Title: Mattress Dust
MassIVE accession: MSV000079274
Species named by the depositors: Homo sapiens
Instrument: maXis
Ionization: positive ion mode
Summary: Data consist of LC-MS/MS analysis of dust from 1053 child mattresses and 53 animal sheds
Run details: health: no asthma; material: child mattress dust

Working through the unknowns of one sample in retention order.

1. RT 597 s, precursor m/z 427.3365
#1 mz:427.3354 h:71 ann:precursor
#2 mz:340.3250 h:21
#3 mz:339.3224 h:100 ann:C22H43O2+ (CH5NaO3 lost)
Annotation?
[M+Na]+ of C23H48O5; a weak lead is 2-[2-[2-(2-pentadecoxyethoxy)ethoxy]ethoxy]ethanol, CCCCCCCCCCCCCCCOCCOCCOCCOCCO or something close to it. Likely class: Organooxygen compounds. This ion alone may not settle the call.

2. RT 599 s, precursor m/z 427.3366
#1 mz:427.3369 h:100 ann:precursor
#2 mz:341.3200 h:5
#3 mz:340.3243 h:12
#4 mz:339.3229 h:69 ann:C22H43O2+ (CH5NaO3 lost)
#5 mz:324.3209 h:4
Identity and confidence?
[M+Na]+ of C23H48O5; a weak lead is 2-[2-[2-(2-pentadecoxyethoxy)ethoxy]ethoxy]ethanol, CCCCCCCCCCCCCCCOCCOCCOCCOCCO or something close to it. This ion alone may not settle the call.

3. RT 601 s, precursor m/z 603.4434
#1 mz:603.4423 h:100 ann:precursor
#2 mz:569.3050 h:1
#3 mz:463.2484 h:1
#4 mz:457.3105 h:1 ann:C23H46NaO7+
#5 mz:441.3185 h:1 ann:C23H46NaO6+
#6 mz:421.2383 h:1 ann:C18H38NaO9+
#7 mz:377.2149 h:2 ann:C16H34NaO8+
#8 mz:333.1867 h:2 ann:C14H30NaO7+
#9 mz:289.1575 h:1
#10 mz:221.1356 h:1
#11 mz:210.1112 h:1
#12 mz:199.1255 h:1
#13 mz:188.1010 h:1
#14 mz:177.1101 h:2
#15 mz:166.0878 h:4
#16 mz:144.0743 h:2
#17 mz:134.0914 h:1
#18 mz:133.0853 h:4
#19 mz:124.0776 h:1
#20 mz:102.0692 h:1
#21 mz:97.1003 h:1 ann:C7H13+
What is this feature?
Ion C31H64NaO9+, likely [M+Na]+ of C31H64O9; structure open.
Structure candidates for C31H64O9 [M+Na]+, most likely first: CCCCCCCCCCCCCCCOCCOCCOCCOCCOCCOCCOCCOCCO 28% | CCCCCCCCCCCCCOCCOCCOCCOCCOCCOCCOCCOCCOCC 16% | CCCCCCCCCCCCOCC(C)OCC(C)OCC(C)OCCOCCOCCOCCOCCO 4% | none of these 52%

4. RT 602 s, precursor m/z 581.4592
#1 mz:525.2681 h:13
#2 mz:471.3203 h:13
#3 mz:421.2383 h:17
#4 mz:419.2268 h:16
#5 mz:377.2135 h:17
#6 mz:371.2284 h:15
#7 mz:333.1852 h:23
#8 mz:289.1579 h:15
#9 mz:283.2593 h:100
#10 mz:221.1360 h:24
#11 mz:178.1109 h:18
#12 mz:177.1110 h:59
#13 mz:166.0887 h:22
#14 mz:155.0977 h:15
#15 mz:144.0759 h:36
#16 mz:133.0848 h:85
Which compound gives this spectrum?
Best ion formula, uncertain: C31H65O9+. A better scan would help confirm this. Much of the strong signal is not assigned to this ion.

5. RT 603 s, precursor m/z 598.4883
#1 mz:598.4879 h:14 ann:precursor
#2 mz:582.4612 h:10 ann:C30H64NO9+ (CH4 lost)
#3 mz:581.4606 h:14 ann:C31H65O9+ (NH3 lost)
#4 mz:377.2142 h:4
#5 mz:372.2233 h:7 ann:C15H34NO9+
#6 mz:371.2255 h:26 ann:C16H35O9+
#7 mz:353.2162 h:4
#8 mz:344.3137 h:4
#9 mz:343.3163 h:16
#10 mz:327.1974 h:5
#11 mz:299.2919 h:19 ann:C19H39O2+
#12 mz:283.1715 h:5
#13 mz:265.1642 h:8 ann:C12H25O6+
#14 mz:255.2604 h:8
#15 mz:243.1562 h:5 ann:C13H23O4+
#16 mz:221.1369 h:11
#17 mz:211.2375 h:15
#18 mz:178.1136 h:10
#19 mz:177.1104 h:74
#20 mz:169.1919 h:10
#21 mz:155.1763 h:4
#22 mz:141.1639 h:6 ann:C10H21+
#23 mz:134.0877 h:13
#24 mz:133.0850 h:100
#25 mz:127.1443 h:10
#26 mz:117.0924 h:5 ann:C6H13O2+
#27 mz:113.1322 h:5 ann:C8H17+
#28 mz:89.0589 h:6
What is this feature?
[M+NH4]+ of C31H64O9; a weak lead is CCCCCCCCCCCCCCCOCCOCCOCCOCCOCCOCCOCCOCCO or something close to it. Likely class: Organooxygen compounds.
Structure candidates for C31H64O9 [M+NH4]+, most likely first: CCCCCCCCCCCCCCCOCCOCCOCCOCCOCCOCCOCCOCCO 41% | none of these 59%

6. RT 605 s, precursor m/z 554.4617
#1 mz:538.4395 h:10
#2 mz:537.4315 h:22 ann:C29H61O8+ (NH3 lost)
#3 mz:343.3165 h:13
#4 mz:328.2029 h:6
#5 mz:327.1991 h:28 ann:C14H31O8+
#6 mz:312.2938 h:8
#7 mz:311.2909 h:28
#8 mz:299.2905 h:13
#9 mz:283.1701 h:9
#10 mz:265.1610 h:8
#11 mz:255.2696 h:10 ann:C17H35O+
#12 mz:239.1442 h:6
#13 mz:221.1372 h:11
#14 mz:211.2402 h:9 ann:C15H31+
#15 mz:200.1341 h:6
#16 mz:199.1299 h:34
#17 mz:195.1226 h:5 ann:C8H19O5+
#18 mz:177.1104 h:63
#19 mz:175.0961 h:5 ann:C8H15O4+
#20 mz:155.1747 h:8
#21 mz:141.1613 h:8
#22 mz:134.0907 h:8
#23 mz:133.0849 h:100
#24 mz:131.0717 h:6 ann:C6H11O3+
#25 mz:127.1476 h:6 ann:C9H19+
#26 mz:117.0888 h:7
#27 mz:111.1177 h:5 ann:C8H15+
#28 mz:89.0596 h:5
Which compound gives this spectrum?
[M+NH4]+ of C29H60O8; a weak lead is CCCCCCCCCCCCCCCOCCOCCOCCOCCOCCOCCOCCO or something close to it. Likely class: Organooxygen compounds.
Structure candidates for C29H60O8 [M+NH4]+, most likely first: CCCCCCCCCCCCCCCOCCOCCOCCOCCOCCOCCOCCO 53% | none of these 47%

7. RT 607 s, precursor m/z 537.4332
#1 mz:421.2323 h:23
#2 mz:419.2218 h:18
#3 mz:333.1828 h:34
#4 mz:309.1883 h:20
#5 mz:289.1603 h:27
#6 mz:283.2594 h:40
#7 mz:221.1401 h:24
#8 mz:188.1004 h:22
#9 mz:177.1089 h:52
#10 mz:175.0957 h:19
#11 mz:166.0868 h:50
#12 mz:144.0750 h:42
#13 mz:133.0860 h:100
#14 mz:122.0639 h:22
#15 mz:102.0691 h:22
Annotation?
Ion C29H61O8+, likely [M+H]+ of C29H60O8; structure open. Much of the strong signal is not assigned to this ion.

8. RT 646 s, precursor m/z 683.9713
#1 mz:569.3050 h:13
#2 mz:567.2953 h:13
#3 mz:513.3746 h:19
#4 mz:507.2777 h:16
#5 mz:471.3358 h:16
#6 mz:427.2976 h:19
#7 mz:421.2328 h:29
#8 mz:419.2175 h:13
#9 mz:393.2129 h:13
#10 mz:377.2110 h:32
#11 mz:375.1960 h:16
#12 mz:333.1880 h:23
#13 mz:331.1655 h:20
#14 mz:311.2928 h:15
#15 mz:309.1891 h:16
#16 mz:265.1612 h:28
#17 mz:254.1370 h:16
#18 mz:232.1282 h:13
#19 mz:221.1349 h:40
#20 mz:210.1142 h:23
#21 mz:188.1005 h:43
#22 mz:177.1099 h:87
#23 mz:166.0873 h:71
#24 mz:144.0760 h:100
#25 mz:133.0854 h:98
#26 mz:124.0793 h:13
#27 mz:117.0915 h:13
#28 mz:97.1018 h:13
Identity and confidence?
Fragments with one fitting formula: 97.1018 C7H13+.

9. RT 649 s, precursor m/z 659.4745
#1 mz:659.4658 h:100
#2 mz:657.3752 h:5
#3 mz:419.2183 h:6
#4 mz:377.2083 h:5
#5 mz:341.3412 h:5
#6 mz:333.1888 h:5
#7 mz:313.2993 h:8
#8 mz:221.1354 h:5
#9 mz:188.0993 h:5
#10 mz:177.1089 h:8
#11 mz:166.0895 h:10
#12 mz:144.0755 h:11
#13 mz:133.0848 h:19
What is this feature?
Best ion formula, uncertain: C34H68NaO10+. A better scan would help confirm this.

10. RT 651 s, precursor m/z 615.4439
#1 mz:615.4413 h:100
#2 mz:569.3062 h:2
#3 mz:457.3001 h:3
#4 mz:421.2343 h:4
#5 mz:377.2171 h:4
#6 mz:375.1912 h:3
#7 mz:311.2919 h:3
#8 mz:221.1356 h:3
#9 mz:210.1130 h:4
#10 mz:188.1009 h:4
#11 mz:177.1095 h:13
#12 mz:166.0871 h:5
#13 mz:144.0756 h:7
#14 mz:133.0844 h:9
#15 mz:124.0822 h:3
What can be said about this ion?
Composition C32H64NaO9+; not identified further. This ion alone may not settle the call.

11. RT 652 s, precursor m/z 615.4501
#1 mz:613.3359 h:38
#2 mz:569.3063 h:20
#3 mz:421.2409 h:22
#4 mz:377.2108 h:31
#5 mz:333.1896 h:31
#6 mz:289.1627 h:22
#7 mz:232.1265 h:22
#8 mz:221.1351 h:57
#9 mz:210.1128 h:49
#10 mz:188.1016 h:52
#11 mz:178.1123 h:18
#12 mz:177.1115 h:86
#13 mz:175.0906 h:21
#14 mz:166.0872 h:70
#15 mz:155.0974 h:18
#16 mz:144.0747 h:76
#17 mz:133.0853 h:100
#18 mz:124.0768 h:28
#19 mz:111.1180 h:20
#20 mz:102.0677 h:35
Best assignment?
Best ion formula, uncertain: C32H64NaO9+. This ion alone may not settle the call.

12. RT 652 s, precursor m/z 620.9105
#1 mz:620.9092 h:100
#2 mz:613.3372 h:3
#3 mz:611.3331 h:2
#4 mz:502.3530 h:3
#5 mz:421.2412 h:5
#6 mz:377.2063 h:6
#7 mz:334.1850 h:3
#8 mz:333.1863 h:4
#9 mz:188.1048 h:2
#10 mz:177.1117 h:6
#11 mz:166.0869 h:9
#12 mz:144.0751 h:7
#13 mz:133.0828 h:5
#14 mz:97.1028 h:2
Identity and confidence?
Fragments with one fitting formula: 144.0751 C5H10N3O2+, 97.1028 C7H13+.

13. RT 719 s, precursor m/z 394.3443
#1 mz:394.3447 h:100 ann:precursor
#2 mz:324.2610 h:3
#3 mz:323.2561 h:6
#4 mz:322.2523 h:12 ann:C23H32N+ (*C(C)(C)c1ccc(Nc2ccc(C(C)(C)CC(C)(C)C)cc2)cc1)
#5 mz:252.1727 h:2 ann:C18H22N+
#6 mz:135.1013 h:3
#7 mz:134.0961 h:21 ann:C9H12N+
Best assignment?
[M+H]+ of C28H43N, probably DODPA, CC(C)(C)CC(C)(C)c1ccc(Nc2ccc(C(C)(C)CC(C)(C)C)cc2)cc1. Likely class: Benzene and substituted derivatives.
Structure candidates for C28H43N [M+H]+, most likely first: DODPA, CC(C)(C)CC(C)(C)c1ccc(Nc2ccc(C(C)(C)CC(C)(C)C)cc2)cc1 71% | CCCCCC(C)(C)c1ccc(Nc2ccc(C(C)(C)CCCCC)cc2)cc1 12% | CCC(C)(C)C(C)(C)c1ccc(Nc2ccc(C(C)(C)C(C)(C)CC)cc2)cc1 4% | none of these 13%

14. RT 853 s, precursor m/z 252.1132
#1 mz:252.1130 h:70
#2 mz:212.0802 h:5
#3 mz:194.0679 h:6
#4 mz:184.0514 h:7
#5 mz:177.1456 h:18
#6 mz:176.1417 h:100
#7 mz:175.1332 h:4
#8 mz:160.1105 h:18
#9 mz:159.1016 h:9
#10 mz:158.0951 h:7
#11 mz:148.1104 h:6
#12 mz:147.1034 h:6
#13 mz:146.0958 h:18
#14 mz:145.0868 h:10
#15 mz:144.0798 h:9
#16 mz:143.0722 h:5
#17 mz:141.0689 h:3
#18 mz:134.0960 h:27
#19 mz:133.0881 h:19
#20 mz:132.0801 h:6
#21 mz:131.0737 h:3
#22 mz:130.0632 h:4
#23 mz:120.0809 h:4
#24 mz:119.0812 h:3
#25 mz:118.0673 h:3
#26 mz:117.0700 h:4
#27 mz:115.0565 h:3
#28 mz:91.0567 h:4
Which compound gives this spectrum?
Tentative formulas, best first: C14H19ClNO+ 0.10. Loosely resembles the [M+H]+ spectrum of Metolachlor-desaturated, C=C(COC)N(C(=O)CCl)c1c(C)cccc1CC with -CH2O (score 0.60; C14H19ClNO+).

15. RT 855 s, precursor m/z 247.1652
#1 mz:189.1119 h:4 ann:C10H13N4+ (C2H6N2 lost)
#2 mz:165.1121 h:14 ann:C8H13N4+ (C4H6N2 lost)
#3 mz:149.0880 h:3
#4 mz:148.0862 h:28 ann:C8H10N3+ (C4H9N3 lost)
#5 mz:125.0886 h:9
#6 mz:124.0874 h:100 ann:C6H10N3+
#7 mz:107.0614 h:8 ann:C6H7N2+
What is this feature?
Best ion formula, uncertain: C12H19N6+.
